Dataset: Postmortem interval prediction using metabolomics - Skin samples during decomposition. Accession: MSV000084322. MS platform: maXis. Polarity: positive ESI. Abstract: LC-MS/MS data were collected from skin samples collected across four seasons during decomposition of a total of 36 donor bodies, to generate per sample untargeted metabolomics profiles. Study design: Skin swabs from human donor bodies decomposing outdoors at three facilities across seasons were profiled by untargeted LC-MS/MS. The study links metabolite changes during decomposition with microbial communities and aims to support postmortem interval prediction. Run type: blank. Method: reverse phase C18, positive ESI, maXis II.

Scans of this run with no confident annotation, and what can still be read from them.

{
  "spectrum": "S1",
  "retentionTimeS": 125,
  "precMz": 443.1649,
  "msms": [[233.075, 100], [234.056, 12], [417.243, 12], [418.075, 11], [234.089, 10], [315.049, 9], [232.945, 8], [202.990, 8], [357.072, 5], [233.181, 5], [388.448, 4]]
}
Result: Ion formula C22H28NaO8+; adduct and structure open. This scan alone may not settle the call. Much of the strong signal is not assigned to this ion.

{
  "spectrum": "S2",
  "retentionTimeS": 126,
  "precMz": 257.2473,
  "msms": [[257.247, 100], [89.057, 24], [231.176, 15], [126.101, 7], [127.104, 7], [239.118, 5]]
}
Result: Best ion formula, uncertain: C16H33O2+.

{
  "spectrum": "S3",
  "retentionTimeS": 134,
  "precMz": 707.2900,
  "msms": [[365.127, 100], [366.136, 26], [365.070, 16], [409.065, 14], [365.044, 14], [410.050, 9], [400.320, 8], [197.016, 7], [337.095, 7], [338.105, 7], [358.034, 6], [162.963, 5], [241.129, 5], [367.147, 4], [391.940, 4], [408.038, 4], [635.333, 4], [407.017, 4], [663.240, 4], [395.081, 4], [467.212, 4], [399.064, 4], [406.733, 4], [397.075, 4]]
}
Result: Tentative formulas, best first: C37H47N4O6S2+, score 0.29. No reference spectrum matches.

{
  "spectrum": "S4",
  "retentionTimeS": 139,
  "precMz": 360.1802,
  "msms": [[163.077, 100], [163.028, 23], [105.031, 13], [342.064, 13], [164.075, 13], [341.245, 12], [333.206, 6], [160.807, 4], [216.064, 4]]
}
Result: Likely Di(propylene glycol) dibenzoate, CC(COCC(C)OC(=O)c1ccccc1)OC(=O)c1ccccc1 or a close isomer (C20H22O5, [M+NH4]+). This scan alone may not settle the call.
Possible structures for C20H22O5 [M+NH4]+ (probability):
  Di(propylene glycol) dibenzoate, CC(COCC(C)OC(=O)c1ccccc1)OC(=O)c1ccccc1: 0.46
  2-(2-benzoyloxypropoxy)propyl benzoate, CC(COC(=O)c1ccccc1)OCC(C)OC(=O)c1ccccc1: 0.19
  2-(1-benzoyloxypropan-2-yloxy)propyl benzoate, CC(COC(=O)c1ccccc1)OC(C)COC(=O)c1ccccc1: 0.09
  3-(3-benzoyloxypropoxy)propyl benzoate, O=C(OCCCOCCCOC(=O)c1ccccc1)c1ccccc1: 0.08
  other: 0.18
Peak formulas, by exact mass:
  163.077 = C10H11O2+ loss of C10H15NO3

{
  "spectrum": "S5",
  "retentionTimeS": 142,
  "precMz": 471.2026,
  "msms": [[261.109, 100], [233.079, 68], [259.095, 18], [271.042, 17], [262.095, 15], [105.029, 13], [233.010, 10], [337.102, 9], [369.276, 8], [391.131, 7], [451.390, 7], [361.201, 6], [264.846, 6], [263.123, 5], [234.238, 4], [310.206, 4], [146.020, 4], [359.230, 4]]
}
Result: Best ion formula, uncertain: C24H32NaO8+. This scan alone may not settle the call.
Peak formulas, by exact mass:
  261.109 = C13H18NaO4+
  263.123 = C13H20NaO4+
  271.042 = C9H12NaO8+
  337.102 = C18H18NaO5+ loss of C6H14O3

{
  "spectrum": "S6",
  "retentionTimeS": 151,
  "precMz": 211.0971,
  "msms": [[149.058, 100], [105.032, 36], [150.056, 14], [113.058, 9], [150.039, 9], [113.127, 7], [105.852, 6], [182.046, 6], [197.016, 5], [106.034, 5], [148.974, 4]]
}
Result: Ion formula C11H15O4+; adduct and structure open. This scan alone may not settle the call. Much of the strong signal is not assigned to this ion.

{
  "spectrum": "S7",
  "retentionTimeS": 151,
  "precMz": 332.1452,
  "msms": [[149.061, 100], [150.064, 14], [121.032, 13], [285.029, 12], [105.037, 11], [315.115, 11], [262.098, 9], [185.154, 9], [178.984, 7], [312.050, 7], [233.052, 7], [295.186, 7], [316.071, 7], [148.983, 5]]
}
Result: Ion formula C18H22NO5+; adduct and structure open. This scan alone may not settle the call.
Possible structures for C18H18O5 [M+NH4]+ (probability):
  Diethylene glycol dibenzoate, O=C(OCCOCCOC(=O)c1ccccc1)c1ccccc1: 0.30
  other: 0.70
Peak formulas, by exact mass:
  149.061 = C9H9O2+ loss of C9H13NO3

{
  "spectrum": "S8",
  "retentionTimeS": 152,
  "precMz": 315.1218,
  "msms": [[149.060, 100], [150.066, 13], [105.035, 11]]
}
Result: Likely Diethylene glycol dibenzoate, O=C(OCCOCCOC(=O)c1ccccc1)c1ccccc1 (C18H18O5, [M+H]+).
Possible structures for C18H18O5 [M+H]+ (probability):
  Diethylene glycol dibenzoate, O=C(OCCOCCOC(=O)c1ccccc1)c1ccccc1: 0.84
  other: 0.16
Peak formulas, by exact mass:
  105.035 = C7H5O+ benzoyl
  149.060 = C9H9O2+ (piece *CCOC(=O)c1ccccc1)

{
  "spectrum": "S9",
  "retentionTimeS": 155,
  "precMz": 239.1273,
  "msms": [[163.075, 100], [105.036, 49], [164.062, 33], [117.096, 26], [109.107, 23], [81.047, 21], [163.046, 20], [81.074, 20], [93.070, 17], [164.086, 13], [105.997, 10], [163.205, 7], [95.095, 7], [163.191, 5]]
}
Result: Best ion formula, uncertain: C13H19O4+. This scan alone may not settle the call.

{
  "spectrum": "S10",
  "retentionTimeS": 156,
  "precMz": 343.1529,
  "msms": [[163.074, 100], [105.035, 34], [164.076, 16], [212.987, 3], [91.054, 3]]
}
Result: [M+H]+ of C20H22O5; best candidate, uncertain: Di(propylene glycol) dibenzoate, CC(COCC(C)OC(=O)c1ccccc1)OC(=O)c1ccccc1.
Possible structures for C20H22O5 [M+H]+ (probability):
  Di(propylene glycol) dibenzoate, CC(COCC(C)OC(=O)c1ccccc1)OC(=O)c1ccccc1: 0.61
  2-(2-benzoyloxypropoxy)propyl benzoate, CC(COC(=O)c1ccccc1)OCC(C)OC(=O)c1ccccc1: 0.11
  3-(3-benzoyloxypropoxy)propyl benzoate, O=C(OCCCOCCCOC(=O)c1ccccc1)c1ccccc1: 0.10
  2-(1-benzoyloxypropan-2-yloxy)propyl benzoate, CC(COC(=O)c1ccccc1)OC(C)COC(=O)c1ccccc1: 0.09
  other: 0.09
Peak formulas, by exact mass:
  105.035 = C7H5O+
  163.074 = C10H11O2+ loss of C10H12O3

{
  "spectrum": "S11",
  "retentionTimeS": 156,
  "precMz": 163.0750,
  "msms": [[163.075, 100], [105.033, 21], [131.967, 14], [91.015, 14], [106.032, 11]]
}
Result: Ion formula C10H11O2+; adduct and structure open. Possibly formed in the source.

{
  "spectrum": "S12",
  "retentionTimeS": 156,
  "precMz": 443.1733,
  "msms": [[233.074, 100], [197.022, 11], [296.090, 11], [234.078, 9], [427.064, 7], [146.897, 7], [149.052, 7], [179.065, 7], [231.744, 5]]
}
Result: Tentative formulas, best first: C22H27N4O4S+, score 0.23. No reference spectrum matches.

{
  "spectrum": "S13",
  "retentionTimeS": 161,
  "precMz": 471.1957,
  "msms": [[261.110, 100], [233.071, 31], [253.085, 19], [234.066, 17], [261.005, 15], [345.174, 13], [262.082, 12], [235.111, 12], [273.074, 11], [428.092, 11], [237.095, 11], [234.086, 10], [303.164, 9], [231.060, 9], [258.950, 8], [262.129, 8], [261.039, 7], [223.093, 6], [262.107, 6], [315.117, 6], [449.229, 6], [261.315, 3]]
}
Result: C24H32NaO8+; most likely C24H32O8 as [M+Na]+. No structure assigned. This scan alone may not settle the call.
Peak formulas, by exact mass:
  223.093 = C10H16NaO4+
  237.095 = C9H17O7+

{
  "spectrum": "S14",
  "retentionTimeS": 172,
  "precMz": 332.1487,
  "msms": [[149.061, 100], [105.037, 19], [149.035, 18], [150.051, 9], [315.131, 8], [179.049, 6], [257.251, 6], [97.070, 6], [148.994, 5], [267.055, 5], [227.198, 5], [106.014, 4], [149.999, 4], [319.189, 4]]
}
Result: Ion formula C18H22NO5+; adduct and structure open. This scan alone may not settle the call.
Possible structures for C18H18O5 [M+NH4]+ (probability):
  Diethylene glycol dibenzoate, O=C(OCCOCCOC(=O)c1ccccc1)c1ccccc1: 0.30
  other: 0.70
Peak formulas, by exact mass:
  106.014 = C2H4NO4+
  149.061 = C9H9O2+ loss of C9H13NO3
  179.049 = C13H7O+ loss of C5H15NO4

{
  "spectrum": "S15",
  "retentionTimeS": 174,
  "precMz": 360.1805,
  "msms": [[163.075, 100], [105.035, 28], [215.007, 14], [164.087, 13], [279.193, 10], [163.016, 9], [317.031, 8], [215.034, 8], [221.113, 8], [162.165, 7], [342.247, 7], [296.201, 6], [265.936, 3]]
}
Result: Best ion formula, uncertain: C20H26NO5+. This scan alone may not settle the call.
Peak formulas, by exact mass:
  105.035 = C7H5O+
  163.075 = C10H11O2+ loss of C10H15NO3
  215.034 = C12H7O4+ loss of C8H19NO

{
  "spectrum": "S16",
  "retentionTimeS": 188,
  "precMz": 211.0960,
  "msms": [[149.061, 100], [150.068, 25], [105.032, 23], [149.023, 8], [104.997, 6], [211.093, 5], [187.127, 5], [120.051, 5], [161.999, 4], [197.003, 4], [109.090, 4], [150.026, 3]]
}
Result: Likely 2-(2-Hydroxyethoxy)ethyl benzoate, O=C(OCCOCCO)c1ccccc1 (C11H14O4, [M+H]+). This scan alone may not settle the call.
Possible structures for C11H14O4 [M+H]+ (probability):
  2-(2-Hydroxyethoxy)ethyl benzoate, O=C(OCCOCCO)c1ccccc1: 0.77
  other: 0.23
Peak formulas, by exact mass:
  149.023 = C8H5O3+ loss of C3H10O
  149.061 = C9H9O2+ (piece *CCOC(=O)c1ccccc1)

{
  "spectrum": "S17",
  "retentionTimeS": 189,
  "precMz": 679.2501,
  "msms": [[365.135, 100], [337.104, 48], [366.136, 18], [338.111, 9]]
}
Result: Best ion formula, uncertain: C38H40NaO10+. This ion alone may not settle the call.

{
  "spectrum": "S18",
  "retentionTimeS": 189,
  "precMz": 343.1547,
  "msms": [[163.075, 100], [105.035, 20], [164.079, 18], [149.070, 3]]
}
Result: [M+H]+ of C20H22O5; best candidate, uncertain: Di(propylene glycol) dibenzoate, CC(COCC(C)OC(=O)c1ccccc1)OC(=O)c1ccccc1.
Possible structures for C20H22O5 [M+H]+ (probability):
  Di(propylene glycol) dibenzoate, CC(COCC(C)OC(=O)c1ccccc1)OC(=O)c1ccccc1: 0.61
  2-(2-benzoyloxypropoxy)propyl benzoate, CC(COC(=O)c1ccccc1)OCC(C)OC(=O)c1ccccc1: 0.11
  3-(3-benzoyloxypropoxy)propyl benzoate, O=C(OCCCOCCCOC(=O)c1ccccc1)c1ccccc1: 0.10
  2-(1-benzoyloxypropan-2-yloxy)propyl benzoate, CC(COC(=O)c1ccccc1)OC(C)COC(=O)c1ccccc1: 0.09
  other: 0.09
Peak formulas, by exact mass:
  105.035 = C7H5O+
  163.075 = C10H11O2+ loss of C10H12O3

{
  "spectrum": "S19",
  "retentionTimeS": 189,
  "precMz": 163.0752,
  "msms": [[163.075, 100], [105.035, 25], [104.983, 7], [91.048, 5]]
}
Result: Best ion formula, uncertain: C10H11O2+. This scan alone may not settle the call.
